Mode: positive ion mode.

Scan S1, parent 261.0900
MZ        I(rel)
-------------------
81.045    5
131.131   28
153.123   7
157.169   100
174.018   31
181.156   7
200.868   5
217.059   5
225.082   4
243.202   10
Best ion formula, uncertain: C8H18N2NaO4S+. A better scan would help confirm this. Some main peaks are unassigned, so the spectrum may be mixed. tR 1.9 min.

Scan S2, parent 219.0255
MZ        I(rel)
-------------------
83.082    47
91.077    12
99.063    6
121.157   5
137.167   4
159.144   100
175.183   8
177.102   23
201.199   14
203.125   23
Likely inorganic or metal-containing ion. A better scan would help confirm this. tR 1.9 min.

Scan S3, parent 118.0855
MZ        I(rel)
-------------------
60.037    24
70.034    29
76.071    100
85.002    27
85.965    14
Ion formula C5H12NO2+; adduct and structure open. A better scan would help confirm this. Some main peaks are unassigned, so the spectrum may be mixed. tR 1.9 min.

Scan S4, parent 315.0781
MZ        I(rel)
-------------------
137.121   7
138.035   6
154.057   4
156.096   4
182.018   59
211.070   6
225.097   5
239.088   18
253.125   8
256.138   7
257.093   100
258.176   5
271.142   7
Best ion formula, uncertain: C10H16N2NaO8+. A better scan would help confirm this. Some main peaks are unassigned, so the spectrum may be mixed. tR 2.0 min.

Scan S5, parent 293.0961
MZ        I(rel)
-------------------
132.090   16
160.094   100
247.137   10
Ion formula C10H17N2O8+; adduct and structure open. A better scan would help confirm this. Some main peaks are unassigned, so the spectrum may be mixed. tR 2.0 min.

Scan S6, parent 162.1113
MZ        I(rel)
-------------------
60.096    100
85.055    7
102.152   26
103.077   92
Best ion formula, uncertain: C7H16NO3+. A better scan would help confirm this. Some main peaks are unassigned, so the spectrum may be mixed. tR 2.0 min.

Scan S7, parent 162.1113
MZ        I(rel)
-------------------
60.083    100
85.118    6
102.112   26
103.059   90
Best ion formula, uncertain: C7H16NO3+. A better scan would help confirm this. Some main peaks are unassigned, so the spectrum may be mixed. tR 2.1 min.

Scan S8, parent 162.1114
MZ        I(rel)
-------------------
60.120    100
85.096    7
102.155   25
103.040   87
Best ion formula, uncertain: C7H16NO3+. Some main peaks are unassigned, so the spectrum may be mixed. tR 2.2 min.

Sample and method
Organism or sample type: Homo sapiens
Mass spectrometer: LTQ Orbitrap Velos (Thermo Scientific)
Material: maternal plasma
Study: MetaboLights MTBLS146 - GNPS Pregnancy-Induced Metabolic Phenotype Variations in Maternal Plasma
Keywords: Homo sapiens
